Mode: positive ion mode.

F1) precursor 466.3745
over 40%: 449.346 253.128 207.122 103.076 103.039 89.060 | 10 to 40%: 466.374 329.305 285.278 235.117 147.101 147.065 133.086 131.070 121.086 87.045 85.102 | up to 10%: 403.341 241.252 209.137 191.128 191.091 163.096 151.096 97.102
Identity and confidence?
Small ions: 133.086 C6H13O3+, 131.070 C6H11O3+, 121.086 C5H13O3+, 103.076 C5H11O2+, 103.039 C4H7O3+, 89.060 C4H9O2+, 87.045 C4H7O2+, 85.102 C6H13+. Retention 480 s.

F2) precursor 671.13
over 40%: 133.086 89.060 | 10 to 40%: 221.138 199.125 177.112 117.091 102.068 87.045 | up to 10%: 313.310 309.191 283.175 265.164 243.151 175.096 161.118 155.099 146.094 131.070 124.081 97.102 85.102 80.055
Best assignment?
Small ions: 133.086 C6H13O3+, 117.091 C6H13O2+, 97.102 C7H13+, 89.060 C4H9O2+, 87.045 C4H7O2+, 85.102 C6H13+. Retention 481 s.

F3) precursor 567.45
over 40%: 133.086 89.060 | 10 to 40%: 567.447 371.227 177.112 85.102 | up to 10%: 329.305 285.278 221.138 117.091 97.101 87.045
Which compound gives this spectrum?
Small ions: 133.086 C6H13O3+, 117.091 C6H13O2+, 97.101 C7H13+, 89.060 C4H9O2+, 85.102 C6H13+. Retention 482 s.

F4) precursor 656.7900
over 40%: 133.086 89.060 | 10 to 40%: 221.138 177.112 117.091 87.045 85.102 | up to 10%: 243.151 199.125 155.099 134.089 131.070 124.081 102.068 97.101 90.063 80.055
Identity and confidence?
Small ions: 133.086 C6H13O3+, 131.070 C6H11O3+, 117.091 C6H13O2+, 89.060 C4H9O2+, 87.045 C4H7O2+, 85.102 C6H13+. Retention 482 s.

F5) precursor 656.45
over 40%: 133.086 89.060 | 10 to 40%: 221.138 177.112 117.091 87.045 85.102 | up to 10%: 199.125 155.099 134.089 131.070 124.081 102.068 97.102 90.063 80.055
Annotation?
Small ions: 133.086 C6H13O3+, 117.091 C6H13O2+, 89.060 C4H9O2+, 87.045 C4H7O2+, 85.102 C6H13+. Retention 482 s.

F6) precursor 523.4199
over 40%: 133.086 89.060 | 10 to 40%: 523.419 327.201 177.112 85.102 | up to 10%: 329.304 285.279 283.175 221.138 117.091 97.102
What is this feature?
Small ions: 133.086 C6H13O3+, 117.091 C6H13O2+, 97.102 C7H13+, 89.060 C4H9O2+, 85.102 C6H13+. Retention 483 s.

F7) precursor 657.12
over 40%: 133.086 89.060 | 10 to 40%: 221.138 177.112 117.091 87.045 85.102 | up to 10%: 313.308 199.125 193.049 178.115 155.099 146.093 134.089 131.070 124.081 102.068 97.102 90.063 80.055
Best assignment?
Small ions: 133.086 C6H13O3+, 131.070 C6H11O3+, 117.091 C6H13O2+, 89.060 C4H9O2+, 87.045 C4H7O2+, 85.102 C6H13+. Retention 483 s.

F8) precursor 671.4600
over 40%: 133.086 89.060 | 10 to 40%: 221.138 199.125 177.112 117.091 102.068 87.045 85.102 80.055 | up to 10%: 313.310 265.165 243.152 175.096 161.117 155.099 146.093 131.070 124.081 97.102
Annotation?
Small ions: 133.086 C6H13O3+, 131.070 C6H11O3+, 117.091 C6H13O2+, 89.060 C4H9O2+, 87.045 C4H7O2+, 85.102 C6H13+. Retention 483 s.

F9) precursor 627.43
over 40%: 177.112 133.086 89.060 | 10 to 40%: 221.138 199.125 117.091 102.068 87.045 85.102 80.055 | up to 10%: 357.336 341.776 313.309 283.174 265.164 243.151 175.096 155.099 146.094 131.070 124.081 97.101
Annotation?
Small ions: 133.086 C6H13O3+, 131.070 C6H11O3+, 117.091 C6H13O2+, 97.101 C7H13+, 89.060 C4H9O2+, 87.045 C4H7O2+, 85.102 C6H13+. Retention 483 s.

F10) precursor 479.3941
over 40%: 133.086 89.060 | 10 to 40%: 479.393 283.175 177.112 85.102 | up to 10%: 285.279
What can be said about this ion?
Small ions: 133.086 C6H13O3+, 89.060 C4H9O2+, 85.102 C6H13+. Retention 484 s.

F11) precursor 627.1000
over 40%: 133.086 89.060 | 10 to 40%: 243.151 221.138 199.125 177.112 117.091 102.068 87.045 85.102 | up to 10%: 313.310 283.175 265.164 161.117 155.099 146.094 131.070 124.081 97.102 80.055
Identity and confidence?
Small ions: 133.086 C6H13O3+, 131.070 C6H11O3+, 117.091 C6H13O2+, 97.102 C7H13+, 89.060 C4H9O2+, 87.045 C4H7O2+, 85.102 C6H13+. Retention 484 s.

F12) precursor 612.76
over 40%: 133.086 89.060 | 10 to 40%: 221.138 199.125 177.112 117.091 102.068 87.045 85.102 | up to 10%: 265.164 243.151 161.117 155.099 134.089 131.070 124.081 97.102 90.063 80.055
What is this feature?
Small ions: 133.086 C6H13O3+, 131.070 C6H11O3+, 117.091 C6H13O2+, 97.102 C7H13+, 89.060 C4H9O2+, 87.045 C4H7O2+, 85.102 C6H13+. Retention 484 s.

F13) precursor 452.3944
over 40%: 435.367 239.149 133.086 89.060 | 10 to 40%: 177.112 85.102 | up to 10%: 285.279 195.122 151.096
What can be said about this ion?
Small ions: 133.086 C6H13O3+, 89.060 C4H9O2+, 85.102 C6H13+. Retention 485 s.

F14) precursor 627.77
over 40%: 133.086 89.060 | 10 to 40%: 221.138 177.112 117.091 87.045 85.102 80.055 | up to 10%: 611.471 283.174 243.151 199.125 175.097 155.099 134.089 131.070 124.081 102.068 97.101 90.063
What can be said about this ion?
Small ions: 133.086 C6H13O3+, 131.070 C6H11O3+, 117.091 C6H13O2+, 89.060 C4H9O2+, 87.045 C4H7O2+, 85.102 C6H13+. Retention 485 s.

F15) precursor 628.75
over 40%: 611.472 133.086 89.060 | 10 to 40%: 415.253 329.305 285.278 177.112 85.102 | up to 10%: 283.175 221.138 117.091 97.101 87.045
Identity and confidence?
Small ions: 133.086 C6H13O3+, 117.091 C6H13O2+, 97.101 C7H13+, 89.060 C4H9O2+, 87.045 C4H7O2+, 85.102 C6H13+. Retention 485 s.

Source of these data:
Source: Homo sapiens
Mass spectrometer: Q Exactive
Material: feces
Method: Q Exactive
Dataset: AMG SeedGrant
